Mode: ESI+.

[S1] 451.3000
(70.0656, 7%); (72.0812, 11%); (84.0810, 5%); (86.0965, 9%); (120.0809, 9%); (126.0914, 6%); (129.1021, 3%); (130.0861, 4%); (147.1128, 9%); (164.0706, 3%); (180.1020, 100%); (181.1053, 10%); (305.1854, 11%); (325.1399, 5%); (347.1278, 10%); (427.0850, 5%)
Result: By mass alone: 120.0809 C8H10N+, 86.0965 C5H12N+, 84.0810 C5H10N+, 72.0812 C4H10N+, 70.0656 C4H8N+. RT = 2.5 min

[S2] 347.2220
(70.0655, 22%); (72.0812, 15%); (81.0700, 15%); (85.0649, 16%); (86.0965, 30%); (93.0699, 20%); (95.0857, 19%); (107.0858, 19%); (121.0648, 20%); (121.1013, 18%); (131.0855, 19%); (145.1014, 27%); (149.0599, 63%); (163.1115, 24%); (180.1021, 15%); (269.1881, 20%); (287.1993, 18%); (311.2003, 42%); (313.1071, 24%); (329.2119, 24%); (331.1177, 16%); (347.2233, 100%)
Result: Mass differences fit H2O to 329.2119, 2 H2O to 311.2003, C2H4O2 to 287.1993. By mass alone: 145.1014 C11H13+, 131.0855 C10H11+, 121.1013 C9H13+, 107.0858 C8H11+, 95.0857 C7H11+, 93.0699 C7H9+, 86.0965 C5H12N+, 81.0700 C6H9+, 72.0812 C4H10N+, 70.0655 C4H8N+. Often a marker: 86.0965 (leucine or isoleucine immonium), 70.0655 (proline immonium); isomers are possible. RT = 2.5 min

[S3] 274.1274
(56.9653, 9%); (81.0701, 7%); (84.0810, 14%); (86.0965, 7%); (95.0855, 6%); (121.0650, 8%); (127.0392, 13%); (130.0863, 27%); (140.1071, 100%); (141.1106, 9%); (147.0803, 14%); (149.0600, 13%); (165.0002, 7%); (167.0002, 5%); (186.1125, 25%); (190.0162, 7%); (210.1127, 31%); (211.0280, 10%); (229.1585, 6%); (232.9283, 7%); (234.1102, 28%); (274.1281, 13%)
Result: Mass differences fit CH2O2 + H2O to 210.1127. By mass alone: 95.0855 C7H11+, 86.0965 C5H12N+, 84.0810 C5H10N+, 81.0701 C6H9+. Tentative formulas, best first: C12H20NO6+ (score 0.23, explains 74%). RT = 2.5 min

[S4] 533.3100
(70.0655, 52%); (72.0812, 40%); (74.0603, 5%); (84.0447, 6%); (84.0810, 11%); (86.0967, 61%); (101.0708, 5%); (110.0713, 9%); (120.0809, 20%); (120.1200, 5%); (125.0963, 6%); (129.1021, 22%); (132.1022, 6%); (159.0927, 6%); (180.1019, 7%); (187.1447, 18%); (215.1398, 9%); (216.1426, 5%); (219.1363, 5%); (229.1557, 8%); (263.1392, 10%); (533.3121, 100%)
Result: By mass alone: 120.0809 C8H10N+, 101.0708 C4H9N2O+, 86.0967 C5H12N+, 84.0810 C5H10N+, 84.0447 C4H6NO+, 74.0603 C3H8NO+, 72.0812 C4H10N+, 70.0655 C4H8N+. Often a marker: 120.0809 (phenylalanine immonium), 86.0967 (leucine or isoleucine immonium), 84.0810 (lysine or pipecolate immonium); isomers are possible. RT = 2.6 min

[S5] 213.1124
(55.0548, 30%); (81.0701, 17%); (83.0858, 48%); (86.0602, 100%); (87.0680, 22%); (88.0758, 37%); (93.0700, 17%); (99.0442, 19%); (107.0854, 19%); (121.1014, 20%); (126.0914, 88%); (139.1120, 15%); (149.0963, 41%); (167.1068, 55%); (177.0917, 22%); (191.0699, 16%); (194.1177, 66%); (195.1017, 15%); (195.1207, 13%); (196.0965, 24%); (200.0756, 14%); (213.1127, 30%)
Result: Likely formula C11H16O4 ([M+H]+, ion C11H17O4+). RT = 2.6 min

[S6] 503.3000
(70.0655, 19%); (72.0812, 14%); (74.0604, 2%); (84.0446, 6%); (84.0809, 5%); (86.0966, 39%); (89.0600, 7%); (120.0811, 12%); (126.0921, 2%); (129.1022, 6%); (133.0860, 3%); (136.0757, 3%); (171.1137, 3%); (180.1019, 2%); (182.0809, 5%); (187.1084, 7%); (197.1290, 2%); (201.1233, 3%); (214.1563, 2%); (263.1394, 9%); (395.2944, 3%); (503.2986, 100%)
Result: By mass alone: 126.0921 C7H12NO+, 120.0811 C8H10N+, 89.0600 C4H9O2+, 86.0966 C5H12N+, 84.0809 C5H10N+, 84.0446 C4H6NO+, 74.0604 C3H8NO+, 72.0812 C4H10N+, 70.0655 C4H8N+. Often a marker: 120.0811 (phenylalanine immonium), 89.0600 (polyethylene glycol unit), 86.0966 (leucine or isoleucine immonium); isomers are possible. RT = 2.6 min

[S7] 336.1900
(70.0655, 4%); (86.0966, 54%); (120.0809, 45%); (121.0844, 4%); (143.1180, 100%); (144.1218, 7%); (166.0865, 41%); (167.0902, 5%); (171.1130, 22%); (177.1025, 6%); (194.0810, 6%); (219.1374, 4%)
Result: [M+H]+ of C17H25N3O4; a weak lead is Gly-Leu-Phe, CC(C)CC(NC(=O)CN)C(=O)NC(Cc1ccccc1)C(=O)O or something close to it. Confidence 0.51. RT = 2.5 min.
Chance of each structure for C17H25N3O4 [M+H]+: 0.29 Gly-Leu-Phe, CC(C)CC(NC(=O)CN)C(=O)NC(Cc1ccccc1)C(=O)O; 0.05 Gly-Phe-Leu, CC(C)CC(NC(=O)C(Cc1ccccc1)NC(=O)CN)C(=O)O; 0.05 Gly-Phe-Ile, CCC(C)C(NC(=O)C(Cc1ccccc1)NC(=O)CN)C(=O)O; 0.05 Gly-Ile-Phe, CCC(C)C(NC(=O)CN)C(=O)NC(Cc1ccccc1)C(=O)O; 0.56 not listed
Peaks: 219.1374 C14H19O2+ loss of C3H7N3O2; 194.0810 C10H12NO3+ loss of C7H14N2O; 177.1025 C10H13N2O+ loss of C7H13NO3; 171.1130 C8H15N2O2+ loss of C9H11NO2; 166.0865 C9H12NO2+ loss of C8H14N2O2; 143.1180 C7H15N2O+ loss of C10H11NO3; 120.0809 C8H10N+; 86.0966 C5H12N+

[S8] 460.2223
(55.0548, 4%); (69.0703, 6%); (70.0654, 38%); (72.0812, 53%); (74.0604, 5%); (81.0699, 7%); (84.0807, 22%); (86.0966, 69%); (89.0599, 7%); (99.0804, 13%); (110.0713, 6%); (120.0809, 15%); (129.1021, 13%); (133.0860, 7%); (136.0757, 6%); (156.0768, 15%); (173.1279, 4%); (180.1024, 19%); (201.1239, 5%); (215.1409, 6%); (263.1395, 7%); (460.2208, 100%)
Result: Ion formula probably C25H31N3NaO4+. A better scan would help confirm this. Confidence 0.80. RT = 2.5 min.
Chance of each structure for C25H31N3O4 [M+Na]+: 0.10 Dicoumaroyl Spermidine, O=C(C=Cc1ccc(O)cc1)NCCCCNCCCNC(=O)C=Cc1ccc(O)cc1; 0.09 O=C1CC(c2ccc(O)cc2)NCCCN(C(=O)C=Cc2ccc(O)cc2)CCCCN1; 0.06 Lunarine, O=C1CCC23C=CC(=O)NCCCCNCCCNC(=O)C=Cc4ccc(c2c4)OC3C1; 0.75 not listed
Peaks: 460.2208 C25H31N3NaO4+ precursor; 215.1409 C13H20NaO+; 180.1024 C10H14NO2+; 173.1279 C8H17N2O2+; 156.0768 C6H10N3O2+; 136.0757 C8H10NO+; 129.1021 C6H13N2O+; 120.0809 C8H10N+; 110.0713 C5H8N3+; 99.0804 C6H11O+; 86.0966 C5H12N+; 84.0807 C5H10N+; 81.0699 C6H9+; 74.0604 C3H8NO+; 72.0812 C4H10N+; 70.0654 C4H8N+; 69.0703 C5H9+; 55.0548 C4H7+

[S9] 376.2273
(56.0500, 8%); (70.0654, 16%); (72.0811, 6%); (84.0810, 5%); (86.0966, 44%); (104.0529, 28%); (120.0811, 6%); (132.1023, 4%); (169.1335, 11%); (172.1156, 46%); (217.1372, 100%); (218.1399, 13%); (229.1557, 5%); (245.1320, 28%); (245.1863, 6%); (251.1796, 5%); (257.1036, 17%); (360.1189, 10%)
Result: Likely formula C17H33N3O4S ([M+H]+, ion C17H34N3O4S+). Confidence 0.71. RT = 2.5 min.
Peaks: 251.1796 C11H27N2O2S+ loss of C6H7NO2; 245.1863 C12H25N2O3+ loss of C5H9NOS; 245.1320 C11H21N2O2S+ loss of C6H13NO2; 229.1557 C11H21N2O3+ loss of C6H13NOS; 217.1372 C10H21N2OS+ loss of C7H13NO3; 172.1156 C9H18NS+; 169.1335 C9H17N2O+; 132.1023 C6H14NO2+; 120.0811 C8H10N+; 104.0529 C4H10NS+; 86.0966 C5H12N+; 84.0810 C5H10N+; 72.0811 C4H10N+; 70.0654 C4H8N+; 56.0500 C3H6N+

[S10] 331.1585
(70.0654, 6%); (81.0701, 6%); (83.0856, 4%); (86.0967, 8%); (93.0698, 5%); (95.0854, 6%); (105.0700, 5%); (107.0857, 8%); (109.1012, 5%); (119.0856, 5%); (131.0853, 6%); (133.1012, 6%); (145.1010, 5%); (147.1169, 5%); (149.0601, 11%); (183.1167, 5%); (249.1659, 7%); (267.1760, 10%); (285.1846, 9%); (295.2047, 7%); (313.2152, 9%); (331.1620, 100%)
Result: By mass alone: 147.1169 C11H15+, 145.1010 C11H13+, 133.1012 C10H13+, 131.0853 C10H11+, 119.0856 C9H11+, 109.1012 C8H13+, 107.0857 C8H11+, 105.0700 C8H9+, 95.0854 C7H11+, 93.0698 C7H9+, 86.0967 C5H12N+, 83.0856 C6H11+, 81.0701 C6H9+, 70.0654 C4H8N+. Often a marker: 86.0967 (leucine or isoleucine immonium), 70.0654 (proline immonium); isomers are possible. RT = 2.6 min

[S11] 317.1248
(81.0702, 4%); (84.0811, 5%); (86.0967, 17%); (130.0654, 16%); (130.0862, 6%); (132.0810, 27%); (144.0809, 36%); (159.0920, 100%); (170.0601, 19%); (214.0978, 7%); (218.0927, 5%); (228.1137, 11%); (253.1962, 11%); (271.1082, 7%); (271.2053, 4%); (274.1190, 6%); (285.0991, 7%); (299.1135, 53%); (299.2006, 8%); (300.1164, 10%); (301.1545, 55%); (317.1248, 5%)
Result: Ion formula probably C15H17N4O4+. Confidence 0.52. RT = 2.5 min.
Peaks: 317.1248 C15H17N4O4+ precursor; 299.1135 C15H15N4O3+ loss of H2O; 285.0991 C14H13N4O3+ loss of CH4O; 274.1190 C14H16N3O3+ loss of HNCO; 228.1137 C13H14N3O+ loss of C2H3NO3; 218.0927 C11H12N3O2+ loss of C4H5NO2; 214.0978 C12H12N3O+ loss of C3H5NO3; 170.0601 C11H8NO+ loss of C4H9N3O3; 159.0920 C10H11N2+ loss of C5H6N2O4; 144.0809 C10H10N+ loss of C5H7N3O4; 132.0810 C9H10N+ loss of C6H7N3O4; 130.0862 C6H12NO2+ loss of C9H5N3O2; 130.0654 C9H8N+ loss of C6H9N3O4; 86.0967 C5H12N+; 84.0811 C5H10N+; 81.0702 C6H9+

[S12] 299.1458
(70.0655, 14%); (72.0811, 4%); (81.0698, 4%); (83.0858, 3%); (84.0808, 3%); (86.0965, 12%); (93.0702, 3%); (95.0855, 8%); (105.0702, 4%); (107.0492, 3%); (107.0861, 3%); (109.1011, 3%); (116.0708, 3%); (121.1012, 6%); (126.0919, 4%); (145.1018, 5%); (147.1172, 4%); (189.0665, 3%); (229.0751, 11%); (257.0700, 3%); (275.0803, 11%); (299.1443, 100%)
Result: By mass alone: 147.1172 C11H15+, 145.1018 C11H13+, 121.1012 C9H13+, 116.0708 C5H10NO2+, 109.1011 C8H13+, 107.0861 C8H11+, 105.0702 C8H9+, 95.0855 C7H11+, 93.0702 C7H9+, 86.0965 C5H12N+, 84.0808 C5H10N+, 83.0858 C6H11+, 81.0698 C6H9+, 72.0811 C4H10N+, 70.0655 C4H8N+. Often a marker: 86.0965 (leucine or isoleucine immonium), 84.0808 (lysine or pipecolate immonium), 70.0655 (proline immonium); isomers are possible. RT = 2.5 min

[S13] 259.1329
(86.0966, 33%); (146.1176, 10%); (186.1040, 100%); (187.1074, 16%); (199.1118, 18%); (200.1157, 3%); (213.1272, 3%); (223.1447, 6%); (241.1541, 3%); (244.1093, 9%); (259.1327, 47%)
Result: Mass differences fit C2H4O2 to 199.1118. By mass alone: 86.0966 C5H12N+. Often a marker: 86.0966 (leucine or isoleucine immonium); isomers are possible. RT = 2.6 min

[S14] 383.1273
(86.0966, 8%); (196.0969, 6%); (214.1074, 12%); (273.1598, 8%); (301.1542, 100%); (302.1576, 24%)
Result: By mass alone: 86.0966 C5H12N+. Tentative formulas, best first: C17H23N2O6S+ (score 0.34, explains 80%). RT = 2.5 min

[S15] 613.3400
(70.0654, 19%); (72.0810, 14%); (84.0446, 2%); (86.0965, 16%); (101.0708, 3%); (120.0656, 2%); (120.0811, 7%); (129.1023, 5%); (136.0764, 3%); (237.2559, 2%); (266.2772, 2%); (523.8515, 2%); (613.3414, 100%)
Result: By mass alone: 136.0764 C8H10NO+, 120.0811 C8H10N+, 120.0656 C4H10NO3+, 101.0708 C4H9N2O+, 86.0965 C5H12N+, 84.0446 C4H6NO+, 72.0810 C4H10N+, 70.0654 C4H8N+. Often a marker: 136.0764 (tyrosine immonium), 120.0811 (phenylalanine immonium), 86.0965 (leucine or isoleucine immonium); isomers are possible. RT = 2.5 min

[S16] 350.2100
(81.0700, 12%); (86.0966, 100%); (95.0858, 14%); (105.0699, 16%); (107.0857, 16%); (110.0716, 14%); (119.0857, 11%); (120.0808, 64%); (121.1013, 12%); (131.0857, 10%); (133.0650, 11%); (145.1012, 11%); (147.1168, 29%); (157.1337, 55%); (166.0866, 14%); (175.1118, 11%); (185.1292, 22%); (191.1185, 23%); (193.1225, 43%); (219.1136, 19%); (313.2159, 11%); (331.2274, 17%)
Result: Likely formula C18H27N3O4 ([M+H]+, ion C18H28N3O4+). Confidence 0.89. RT = 2.6 min.
Peaks: 219.1136 C12H15N2O2+ loss of C6H13NO2; 193.1225 C12H17O2+ loss of C6H11N3O2; 191.1185 C11H15N2O+ loss of C7H13NO3; 185.1292 C9H17N2O2+ loss of C9H11NO2; 175.1118 C12H15O+ loss of C6H13N3O3; 166.0866 C9H12NO2+ loss of C9H16N2O2; 157.1337 C8H17N2O+ loss of C10H11NO3; 147.1168 C11H15+; 145.1012 C11H13+; 133.0650 C9H9O+; 131.0857 C10H11+; 121.1013 C9H13+; 120.0808 C8H10N+; 119.0857 C9H11+; 110.0716 C5H8N3+; 107.0857 C8H11+; 105.0699 C8H9+; 95.0858 C7H11+; 86.0966 C5H12N+; 81.0700 C6H9+

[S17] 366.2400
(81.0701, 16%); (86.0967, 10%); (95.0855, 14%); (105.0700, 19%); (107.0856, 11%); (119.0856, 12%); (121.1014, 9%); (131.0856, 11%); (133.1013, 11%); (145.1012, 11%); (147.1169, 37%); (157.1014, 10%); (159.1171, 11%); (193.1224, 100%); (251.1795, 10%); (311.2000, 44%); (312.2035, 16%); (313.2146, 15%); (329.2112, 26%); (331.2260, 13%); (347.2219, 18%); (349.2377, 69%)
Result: By mass alone: 159.1171 C12H15+, 157.1014 C12H13+, 147.1169 C11H15+, 145.1012 C11H13+, 133.1013 C10H13+, 131.0856 C10H11+, 121.1014 C9H13+, 119.0856 C9H11+, 107.0856 C8H11+, 105.0700 C8H9+, 95.0855 C7H11+, 86.0967 C5H12N+, 81.0701 C6H9+. Tentative formulas, best first: C17H37NO5P+ (score 0.10, explains 96%). RT = 2.6 min

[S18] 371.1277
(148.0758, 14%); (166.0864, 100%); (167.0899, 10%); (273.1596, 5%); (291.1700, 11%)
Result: Mass differences fit SO3 to 291.1700. Tentative formulas, best first: C16H23N2O6S+ (score 0.31, explains 92%). RT = 2.5 min

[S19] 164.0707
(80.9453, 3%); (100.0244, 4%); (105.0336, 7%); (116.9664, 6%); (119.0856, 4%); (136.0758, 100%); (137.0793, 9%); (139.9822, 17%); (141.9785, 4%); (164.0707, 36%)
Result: Ion formula C9H10NO2+; adduct and structure open. A better scan would help confirm this. Confidence 0.98. RT = 2.6 min.
Chance of each structure for C9H11NO3 [M+H-H2O]+: 0.13 Tyrosine, NC(Cc1ccc(O)cc1)C(=O)O; 0.87 not listed
Peaks: 164.0707 C9H10NO2+ precursor; 136.0758 C8H10NO+ loss of CO; 105.0336 C7H5O+ loss of C2H5NO

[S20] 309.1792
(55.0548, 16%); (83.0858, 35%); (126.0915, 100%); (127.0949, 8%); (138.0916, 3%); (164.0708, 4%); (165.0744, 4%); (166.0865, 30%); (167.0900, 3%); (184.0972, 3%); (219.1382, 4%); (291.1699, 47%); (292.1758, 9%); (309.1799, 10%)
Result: Mass differences fit H2O to 291.1699. Tentative formulas, best first: C16H25N2O4+ (score 0.59, explains 79%). If right, neutral C16H24N2O4, [M+H]+. Under C16H25N2O4+: fragment formulas: 291.1699 C16H23N2O3+, 219.1382 C14H19O2+, 166.0865 C9H12NO2+, 164.0708 C9H10NO2+, 126.0915 C7H12NO+, 83.0858 C6H11+, 55.0548 C4H7+. RT = 2.6 min

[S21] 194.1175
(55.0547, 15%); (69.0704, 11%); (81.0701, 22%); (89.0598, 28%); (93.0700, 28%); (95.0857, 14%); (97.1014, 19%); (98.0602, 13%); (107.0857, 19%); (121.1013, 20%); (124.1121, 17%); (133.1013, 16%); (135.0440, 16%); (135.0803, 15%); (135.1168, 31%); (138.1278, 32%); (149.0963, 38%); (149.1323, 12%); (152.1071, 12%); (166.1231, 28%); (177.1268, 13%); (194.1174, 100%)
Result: Likely formula C11H15NO2 ([M+H]+, ion C11H16NO2+). Confidence 0.82. RT = 2.5 min.
Peaks: 194.1174 C11H16NO2+ precursor; 166.1231 C10H16NO+ loss of CO; 152.1071 C9H14NO+ loss of C2H2O; 149.0963 C10H13O+ loss of CH3NO; 138.1278 C9H16N+ loss of C2O2; 135.1168 C10H15+ loss of CHNO2; 135.0803 C9H11O+ loss of C2H5NO; 135.0440 C8H7O2+ loss of C3H9N; 133.1013 C10H13+ loss of CH3NO2; 124.1121 C8H14N+ loss of C3H2O2; 121.1013 C9H13+ loss of C2H3NO2; 107.0857 C8H11+ loss of C3H5NO2; 98.0602 C5H8NO+ loss of C6H8O; 97.1014 C7H13+ loss of C4H3NO2; 95.0857 C7H11+ loss of C4H5NO2; 93.0700 C7H9+ loss of C4H7NO2; 81.0701 C6H9+ loss of C5H7NO2; 69.0704 C5H9+ loss of C6H7NO2; 55.0547 C4H7+ loss of C7H9NO2

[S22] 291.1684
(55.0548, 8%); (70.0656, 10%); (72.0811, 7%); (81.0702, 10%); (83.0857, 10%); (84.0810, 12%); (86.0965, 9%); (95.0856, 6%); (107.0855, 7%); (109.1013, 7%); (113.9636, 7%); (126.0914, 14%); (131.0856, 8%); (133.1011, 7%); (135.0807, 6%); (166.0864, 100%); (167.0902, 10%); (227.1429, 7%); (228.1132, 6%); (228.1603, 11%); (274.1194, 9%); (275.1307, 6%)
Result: Ion formula probably C16H23N2O3+. The call may need more than this one scan. Confidence 0.64. RT = 2.6 min.
Peaks: 166.0864 C9H12NO2+ loss of C7H11NO; 135.0807 C9H11O+ loss of C7H12N2O2; 133.1011 C10H13+ loss of C6H10N2O3; 131.0856 C10H11+ loss of C6H12N2O3; 126.0914 C7H12NO+ loss of C9H11NO2; 109.1013 C8H13+ loss of C8H10N2O3; 107.0855 C8H11+ loss of C8H12N2O3; 95.0856 C7H11+ loss of C9H12N2O3; 86.0965 C5H12N+; 84.0810 C5H10N+; 83.0857 C6H11+; 81.0702 C6H9+; 72.0811 C4H10N+; 70.0656 C4H8N+; 55.0548 C4H7+

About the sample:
Species: Rattus norvegicus
Mass spectrometer: Q Exactive
Material: feces
Project: ONR RatStudy
